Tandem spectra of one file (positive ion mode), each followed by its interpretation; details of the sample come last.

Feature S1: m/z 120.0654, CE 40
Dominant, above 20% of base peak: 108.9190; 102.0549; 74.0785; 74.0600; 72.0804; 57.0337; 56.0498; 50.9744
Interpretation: Neutral losses: H2O to 102.0549, CH2O2 to 74.0600, CH2O2 + H2O to 56.0498. By mass alone: 102.0549 C4H8NO2+, 74.0600 C3H8NO+, 72.0804 C4H10N+, 57.0337 C3H5O+, 56.0498 C3H6N+. The spectrum may be mixed. Retention time: 0.7 min.

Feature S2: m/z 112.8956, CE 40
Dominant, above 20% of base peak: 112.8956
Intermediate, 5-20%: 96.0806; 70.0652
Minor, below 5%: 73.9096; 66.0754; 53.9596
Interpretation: Unknown. Retention time: 1.7 min.

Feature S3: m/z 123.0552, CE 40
Dominant, above 20% of base peak: 123.0553 [C6H7N2O+ precursor]
Intermediate, 5-20%: 80.0494 [C5H6N+]
Minor, below 5%: 96.0440 [C5H6NO+]; 88.0229; 81.0453 [C4H5N2+]; 79.0177 [C5H3O+]; 70.0566
Interpretation: Tentatively Nicotinamide, NC(=O)c1cccnc1 (C6H6N2O, [M+H]+). Class: Pyridines and derivatives. (p = 0.63). Retention time: 3.2 min.
Possible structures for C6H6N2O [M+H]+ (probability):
- Nicotinamide, NC(=O)c1cccnc1 (0.63)
- Isonicotinamide, NC(=O)c1ccncc1 (0.08)
- other (0.29)

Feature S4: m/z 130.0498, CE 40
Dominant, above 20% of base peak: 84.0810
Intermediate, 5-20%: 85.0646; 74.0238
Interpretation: Best ion formula, uncertain: C5H8NO3+. Retention time: 3.6 min.

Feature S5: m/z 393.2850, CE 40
Dominant, above 20% of base peak: 376.2590 [C21H34N3O3+]; 302.1861
Intermediate, 5-20%: 293.1859 [C16H25N2O3+]; 292.2022 [C16H26N3O2+]; 209.1285 [C11H17N2O2+]; 57.0702 [C4H9+]
Minor, below 5%: 358.2466; 275.1760; 266.2486 [C17H32NO+]
Interpretation: Tentatively CC(C)(C)C(=O)Nc1cc(NC(=O)C(C)(C)C)cc(NC(=O)C(C)(C)C)c1 (C21H33N3O3, [M+NH4]+). Class: Benzene and substituted derivatives. (p = 0.65). Retention time: 3.9 min.
Possible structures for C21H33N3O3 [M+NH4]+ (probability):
- CC(C)(C)C(=O)Nc1cc(NC(=O)C(C)(C)C)cc(NC(=O)C(C)(C)C)c1 (0.65)
- N-[3,5-bis(2-methylbutanoylamino)phenyl]-2-methylbutanamide, CCC(C)C(=O)Nc1cc(NC(=O)C(C)CC)cc(NC(=O)C(C)CC)c1 (0.05)
- other (0.30)

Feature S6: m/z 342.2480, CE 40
Dominant, above 20% of base peak: 241.2359; 85.0284 [C4H5O2+]
Intermediate, 5-20%: 240.2322; 89.0598 [C4H9O2+]; 60.0810; 59.0494 [C3H7O+]; 57.0701 [C4H9+]
Minor, below 5%: 232.9818; 144.1024; 95.0857; 81.0696 [C6H9+]; 71.0856 [C5H11+]; 68.9629; 60.0445
Interpretation: Best ion formula, uncertain: C15H36NO7+. The call may need more than this one scan. (p = 0.68). Retention time: 4.0 min.

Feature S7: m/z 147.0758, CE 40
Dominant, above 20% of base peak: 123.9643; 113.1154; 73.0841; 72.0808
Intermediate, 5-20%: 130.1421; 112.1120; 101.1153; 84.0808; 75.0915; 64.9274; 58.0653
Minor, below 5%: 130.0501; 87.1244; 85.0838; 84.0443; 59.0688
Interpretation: The ion is C5H11N2O3+. Some main peaks are unassigned, so the spectrum may be mixed. The spectrum may be mixed. Retention time: 7.3 min.

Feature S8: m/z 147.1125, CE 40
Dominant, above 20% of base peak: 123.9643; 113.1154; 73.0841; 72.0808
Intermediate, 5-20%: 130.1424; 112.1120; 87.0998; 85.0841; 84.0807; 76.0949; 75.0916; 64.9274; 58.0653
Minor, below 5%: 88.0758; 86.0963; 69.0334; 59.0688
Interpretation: The ion is C6H15N2O2+. Some main peaks are unassigned, so the spectrum may be mixed. The spectrum may be mixed. Retention time: 7.5 min.

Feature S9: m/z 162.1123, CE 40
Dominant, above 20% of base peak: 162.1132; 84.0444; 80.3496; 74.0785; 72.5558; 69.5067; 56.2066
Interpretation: The ion is C7H16NO3+. A better scan would help confirm this. Some main peaks are unassigned, so the spectrum may be mixed. Retention time: 7.8 min.

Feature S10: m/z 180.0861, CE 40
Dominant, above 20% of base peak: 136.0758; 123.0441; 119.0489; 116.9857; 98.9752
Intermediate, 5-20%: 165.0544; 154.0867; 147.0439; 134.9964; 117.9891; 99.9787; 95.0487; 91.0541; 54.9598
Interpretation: Not annotated. Retention time: 8.2 min.

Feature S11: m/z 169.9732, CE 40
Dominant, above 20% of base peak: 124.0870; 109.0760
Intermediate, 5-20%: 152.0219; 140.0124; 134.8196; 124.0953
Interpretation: No confident match or formula. Retention time: 8.5 min.

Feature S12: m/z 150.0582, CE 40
Dominant, above 20% of base peak: 133.0321 [C5H9O2S+]; 132.1023; 104.0530 [C4H10NS+]; 61.0109 [C2H5S+]; 56.0498 [C3H6N+]
Intermediate, 5-20%: 88.0757 [C4H10NO+]; 63.9217; 52.0569
Interpretation: Likely Methionine, CSCCC(N)C(=O)O (C5H11NO2S, [M+H]+). Class: Carboxylic acids and derivatives. (p = 0.73). Retention time: 9.7 min.
Possible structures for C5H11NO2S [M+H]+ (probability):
- Methionine, CSCCC(N)C(=O)O (0.73)
- other (0.27)

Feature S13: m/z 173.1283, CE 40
Dominant, above 20% of base peak: 130.0865 [C6H12NO2+]; 128.1011; 116.0706 [C5H10NO2+]; 84.0807 [C5H10N+]; 70.0652 [C4H8N+]; 60.0558
Intermediate, 5-20%: 130.0972
Interpretation: Likely formula C8H16N2O2 ([M+H]+, ion C8H17N2O2+). Class: Carboxylic acids and derivatives. (p = 0.72). Retention time: 11.9 min.

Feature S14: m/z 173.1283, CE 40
Dominant, above 20% of base peak: 130.0976; 116.0706 [C5H10NO2+]; 84.0807 [C5H10N+]; 72.0809 [C4H10N+]; 70.0652 [C4H8N+]; 60.0559
Intermediate, 5-20%: 158.0926; 130.0872 [C6H12NO2+]; 128.1011; 112.0872; 64.0042
Interpretation: Likely formula C8H16N2O2 ([M+H]+, ion C8H17N2O2+). (p = 0.72). Retention time: 12.7 min.

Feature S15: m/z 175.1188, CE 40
Dominant, above 20% of base peak: 130.0863; 84.0808 [C5H10N+]
Intermediate, 5-20%: 130.1227; 70.0651 [C4H8N+]
Minor, below 5%: 158.1177; 128.1004; 116.0707 [C5H10NO2+]; 86.0965; 60.0559
Interpretation: Tentatively Arginine, NC(N)=NCCCC(N)C(=O)O (C6H14N4O2, [M+H]+). Class: Carboxylic acids and derivatives. (p = 0.65) The spectrum may be mixed. Retention time: 12.9 min.
Possible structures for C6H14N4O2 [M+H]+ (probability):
- Arginine, NC(N)=NCCCC(N)C(=O)O (0.65)
- other (0.35)

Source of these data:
Sample origin: Mus musculus
MS platform: Thermo Q Exactive Orbitrap
Time: 2 hours after treatment
Material: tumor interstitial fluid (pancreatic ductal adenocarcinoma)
Treatment: vehicle (saline, oral gavage)
Run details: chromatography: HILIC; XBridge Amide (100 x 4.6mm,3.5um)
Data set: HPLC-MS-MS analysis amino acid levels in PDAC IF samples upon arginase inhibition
